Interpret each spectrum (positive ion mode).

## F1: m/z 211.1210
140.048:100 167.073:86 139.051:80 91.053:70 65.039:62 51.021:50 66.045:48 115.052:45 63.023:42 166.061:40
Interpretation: C14H15N2+; most likely C14H14N2 as [M+H]+. No structure assigned. RT = 1.9 min.
Peak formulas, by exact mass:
  51.021 C4H3+
  63.023 C5H3+
  65.039 C5H5+
  91.053 C7H7+
  140.048 C10H6N+
Ranked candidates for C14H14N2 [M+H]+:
  N,N-diphenylaziridin-1-amine, c1ccc(N(c2ccccc2)N2CC2)cc1 7%
  2-ethenyl-1,1-diphenylhydrazine, C=CNN(c1ccccc1)c1ccccc1 5%
  none of these 88%

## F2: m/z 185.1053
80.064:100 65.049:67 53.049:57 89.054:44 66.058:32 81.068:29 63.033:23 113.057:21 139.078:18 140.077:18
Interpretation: Ion formula C12H13N2+; adduct and structure open. A better scan would help confirm this. Much of the strong signal is not assigned to this ion. RT = 1.9 min

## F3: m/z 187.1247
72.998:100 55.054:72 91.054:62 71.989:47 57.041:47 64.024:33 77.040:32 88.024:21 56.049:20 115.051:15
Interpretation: C9H19N2S+; most likely C9H18N2S as [M+H]+. No structure assigned. A better scan would help confirm this. RT = 1.8 min.
Peak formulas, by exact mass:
  55.054 C4H7+
  56.049 C3H6N+
  71.989 C2H2NS+
  77.040 C6H5+
  91.054 C7H7+

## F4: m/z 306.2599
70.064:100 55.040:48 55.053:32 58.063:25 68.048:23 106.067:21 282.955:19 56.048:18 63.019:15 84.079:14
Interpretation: C16H36NO4+; most likely C16H35NO4 as [M+H]+. No structure assigned. A better scan would help confirm this. RT = 1.5 min.
Peak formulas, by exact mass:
  55.053 C4H7+
  56.048 C3H6N+
  68.048 C4H6N+
  70.064 C4H8N+
  84.079 C5H10N+
Ranked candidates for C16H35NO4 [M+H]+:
  2-[2-[2-(2-hydroxyethoxy)ethyl-octylamino]ethoxy]ethanol, CCCCCCCCN(CCOCCO)CCOCCO 15%
  none of these 85%

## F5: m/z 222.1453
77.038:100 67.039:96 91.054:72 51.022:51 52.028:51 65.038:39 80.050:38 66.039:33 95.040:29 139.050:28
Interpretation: Formula: undetermined. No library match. RT = 1.3 min

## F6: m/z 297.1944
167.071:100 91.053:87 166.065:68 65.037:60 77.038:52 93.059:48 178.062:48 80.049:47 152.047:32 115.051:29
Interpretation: Ion formula C19H25N2O+; adduct and structure open. A better scan would help confirm this. Much of the strong signal is not assigned to this ion. RT = 1.7 min

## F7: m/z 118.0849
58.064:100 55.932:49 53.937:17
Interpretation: Tentative composition C5H12NO2+. Class: Carboxylic acids and derivatives. RT = 0.7 min.
Peak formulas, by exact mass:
  58.064 C3H8N+

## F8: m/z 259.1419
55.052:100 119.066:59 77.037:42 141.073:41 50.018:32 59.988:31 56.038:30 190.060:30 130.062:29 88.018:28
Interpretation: Tentative composition C15H19N2O2+. This ion alone may not settle the call. Much of the strong signal is not assigned to this ion. RT = 1.2 min

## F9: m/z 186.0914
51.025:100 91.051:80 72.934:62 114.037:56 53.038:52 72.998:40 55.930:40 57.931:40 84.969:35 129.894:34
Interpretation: Ion formula C12H12NO+; adduct and structure open. A better scan would help confirm this. Much of the strong signal is not assigned to this ion. RT = 1.5 min

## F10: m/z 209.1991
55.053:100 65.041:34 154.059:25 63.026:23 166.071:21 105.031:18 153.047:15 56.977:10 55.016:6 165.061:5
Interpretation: Ion formula C13H25N2+; adduct and structure open. A better scan would help confirm this. Much of the strong signal is not assigned to this ion. RT = 1.6 min

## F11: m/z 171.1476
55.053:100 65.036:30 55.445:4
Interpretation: C9H19N2O+; most likely C9H18N2O as [M+H]+. No structure assigned. A better scan would help confirm this. RT = 1.6 min.
Peak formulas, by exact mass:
  55.053 C4H7+
Ranked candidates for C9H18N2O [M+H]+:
  O=NN1CCCCCCCCC1 (in silico) 6%
  1-Cyclohexyl-3-ethylurea, CCNC(=O)NC1CCCCC1 4%
  3-Cyclohexyl-1,1-dimethylurea, CN(C)C(=O)NC1CCCCC1 4%
  none of these 86%

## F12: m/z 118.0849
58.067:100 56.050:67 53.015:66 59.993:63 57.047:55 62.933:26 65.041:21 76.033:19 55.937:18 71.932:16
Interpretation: Tentative composition C5H12NO2+. A better scan would help confirm this. Much of the strong signal is not assigned to this ion. RT = 1.3 min

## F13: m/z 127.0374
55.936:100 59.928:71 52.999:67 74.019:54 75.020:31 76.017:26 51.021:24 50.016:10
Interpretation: Tentative composition C6H7O3+. A better scan would help confirm this. Much of the strong signal is not assigned to this ion. RT = 1.0 min

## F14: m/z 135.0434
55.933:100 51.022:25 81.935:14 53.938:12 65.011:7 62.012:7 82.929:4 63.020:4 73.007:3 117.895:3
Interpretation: Tentative composition C8H7O2+. This ion alone may not settle the call. Much of the strong signal is not assigned to this ion. RT = 0.8 min

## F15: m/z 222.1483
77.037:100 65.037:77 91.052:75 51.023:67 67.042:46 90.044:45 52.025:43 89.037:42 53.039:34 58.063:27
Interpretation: Ion formula C13H20NO2+; adduct and structure open. A better scan would help confirm this. Much of the strong signal is not assigned to this ion. RT = 1.4 min

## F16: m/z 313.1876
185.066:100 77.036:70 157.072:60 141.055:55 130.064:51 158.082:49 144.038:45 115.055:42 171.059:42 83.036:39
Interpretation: Tentative composition C19H25N2O2+. A better scan would help confirm this. Much of the strong signal is not assigned to this ion. RT = 1.7 min

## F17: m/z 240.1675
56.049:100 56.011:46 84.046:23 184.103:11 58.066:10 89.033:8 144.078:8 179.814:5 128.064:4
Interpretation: Tentative composition C12H22N3O2+. A better scan would help confirm this. RT = 1.1 min.
Peak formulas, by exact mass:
  56.049 C3H6N+
  58.066 C3H8N+
  89.033 C2H5N2O2+
  144.078 C5H10N3O2+

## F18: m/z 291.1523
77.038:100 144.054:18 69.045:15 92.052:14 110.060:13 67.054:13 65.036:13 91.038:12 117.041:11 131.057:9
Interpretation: Low-mass fragments fit 91.038 C3H7O3+, 69.045 C3H5N2+. Formula: undetermined. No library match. RT = 1.1 min

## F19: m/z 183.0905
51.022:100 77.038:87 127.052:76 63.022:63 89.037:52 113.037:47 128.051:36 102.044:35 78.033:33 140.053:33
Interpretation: C12H11N2+; most likely C12H10N2 as [M+H]+. No structure assigned. A better scan would help confirm this. RT = 1.8 min.
Peak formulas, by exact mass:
  51.022 C4H3+
  63.022 C5H3+
  77.038 C6H5+
  78.033 C5H4N+
Ranked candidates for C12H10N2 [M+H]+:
  5,10-dihydrophenazine, c1ccc2c(c1)Nc1ccccc1N2 20%
  none of these 80%

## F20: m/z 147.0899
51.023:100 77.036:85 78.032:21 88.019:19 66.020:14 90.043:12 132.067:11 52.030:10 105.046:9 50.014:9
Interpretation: Tentative composition C9H11N2+. A better scan would help confirm this. RT = 1.0 min.
Peak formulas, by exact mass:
  51.023 C4H3+
  78.032 C5H4N+
  105.046 C6H5N2+
Ranked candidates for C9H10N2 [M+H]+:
  Dimethylbenzimidazole, Cc1cc2nc[nH]c2cc1C 43%
  1,3-Dimethylpyrrolo[1,2-a]pyrazine, Cc1cn2cccc2c(C)n1 5%
  3,4-Dimethylpyrrolo[1,2-a]pyrazine, Cc1ncc2cccn2c1C 4%
  none of these 48%

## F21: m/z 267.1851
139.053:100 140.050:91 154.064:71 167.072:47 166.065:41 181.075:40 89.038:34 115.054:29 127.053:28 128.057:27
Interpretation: Likely calcium adduct ion: CaC14H29NO+. RT = 1.8 min

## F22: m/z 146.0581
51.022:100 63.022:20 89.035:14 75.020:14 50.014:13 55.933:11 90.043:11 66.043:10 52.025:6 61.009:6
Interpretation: Ion formula C9H8NO+; adduct and structure open. A better scan would help confirm this. RT = 1.1 min.
Peak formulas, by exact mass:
  51.022 C4H3+
  63.022 C5H3+

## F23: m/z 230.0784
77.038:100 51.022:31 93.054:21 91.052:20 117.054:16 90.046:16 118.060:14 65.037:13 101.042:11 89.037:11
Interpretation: Tentative composition C13H12NO3+. RT = 1.5 min.
Peak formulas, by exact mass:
  51.022 C4H3+
  65.037 C5H5+
  77.038 C6H5+
  89.037 C7H5+

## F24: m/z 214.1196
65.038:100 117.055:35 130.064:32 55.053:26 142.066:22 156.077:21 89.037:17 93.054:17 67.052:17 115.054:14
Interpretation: Low-mass fragments fit 93.054 C3H9O3+, 55.053 C4H7+. Formula: undetermined. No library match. RT = 1.4 min

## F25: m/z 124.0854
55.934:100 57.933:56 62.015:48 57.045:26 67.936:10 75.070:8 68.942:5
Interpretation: Likely inorganic or metal-containing ion. A better scan would help confirm this. RT = 1.3 min

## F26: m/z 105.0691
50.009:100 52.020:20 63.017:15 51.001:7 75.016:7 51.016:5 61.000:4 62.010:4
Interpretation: Ion formula C8H9+; adduct and structure open. Much of the strong signal is not assigned to this ion. RT = 1.9 min

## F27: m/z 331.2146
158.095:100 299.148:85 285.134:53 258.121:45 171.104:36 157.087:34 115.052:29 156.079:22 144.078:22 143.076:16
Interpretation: Tentative composition C23H27N2+. A better scan would help confirm this. Much of the strong signal is not assigned to this ion. RT = 1.9 min

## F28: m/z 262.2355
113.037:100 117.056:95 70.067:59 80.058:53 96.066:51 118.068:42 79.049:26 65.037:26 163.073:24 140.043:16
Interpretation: Ion formula C14H32NO3+; adduct and structure open. A better scan would help confirm this. Much of the strong signal is not assigned to this ion. RT = 1.5 min

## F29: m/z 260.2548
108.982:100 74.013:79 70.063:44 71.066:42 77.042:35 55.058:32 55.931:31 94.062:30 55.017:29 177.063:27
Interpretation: Tentative composition C15H34NO2+. A better scan would help confirm this. Much of the strong signal is not assigned to this ion. RT = 1.9 min

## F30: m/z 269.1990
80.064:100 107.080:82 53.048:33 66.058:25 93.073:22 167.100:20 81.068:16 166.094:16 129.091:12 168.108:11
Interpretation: Ion formula C18H25N2+; adduct and structure open. A better scan would help confirm this. Much of the strong signal is not assigned to this ion. RT = 1.9 min

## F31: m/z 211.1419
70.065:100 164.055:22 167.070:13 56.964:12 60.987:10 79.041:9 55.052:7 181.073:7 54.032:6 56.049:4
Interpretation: C11H19N2O2+; most likely C11H18N2O2 as [M+H]+. No structure assigned. A better scan would help confirm this. RT = 1.3 min.
Peak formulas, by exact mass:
  54.032 C3H4N+
  56.049 C3H6N+
  70.065 C4H8N+
Ranked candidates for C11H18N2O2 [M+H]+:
  Cyclo(proline-leucine), CC(C)CC1NC(=O)C2CCCN2C1=O 11%
  none of these 89%

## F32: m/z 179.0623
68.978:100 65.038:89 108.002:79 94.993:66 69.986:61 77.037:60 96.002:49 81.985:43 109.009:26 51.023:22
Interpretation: [M+H]+ of C9H10N2S; best candidate, uncertain: N,N-dimethyl-1,3-benzothiazol-2-amine, CN(C)c1nc2ccccc2s1. RT = 1.3 min.
Peak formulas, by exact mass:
  51.023 C4H3+
  65.038 C5H5+
  68.978 C3HS+
  77.037 C6H5+
  94.993 C5H3S+
  109.009 C6H5S+
Ranked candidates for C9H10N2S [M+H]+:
  N,N-dimethyl-1,3-benzothiazol-2-amine, CN(C)c1nc2ccccc2s1 61%
  none of these 39%

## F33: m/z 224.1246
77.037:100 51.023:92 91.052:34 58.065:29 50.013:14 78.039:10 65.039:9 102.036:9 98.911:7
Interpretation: Low-mass fragments fit 65.039 C5H5+, 58.065 C3H8N+. Formula: undetermined. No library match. RT = 0.9 min

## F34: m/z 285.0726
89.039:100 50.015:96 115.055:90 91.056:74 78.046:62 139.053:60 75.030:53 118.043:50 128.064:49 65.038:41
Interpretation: C16H13O5+; most likely C16H12O5 as [M+H]+. No structure assigned. RT = 1.6 min

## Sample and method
Sample origin: Antarctic bacteria
Acquired on: Agilent QTOF
Preparation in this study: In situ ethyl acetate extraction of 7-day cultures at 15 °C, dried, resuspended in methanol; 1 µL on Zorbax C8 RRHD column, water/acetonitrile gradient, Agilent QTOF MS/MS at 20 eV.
Medium: ES
Data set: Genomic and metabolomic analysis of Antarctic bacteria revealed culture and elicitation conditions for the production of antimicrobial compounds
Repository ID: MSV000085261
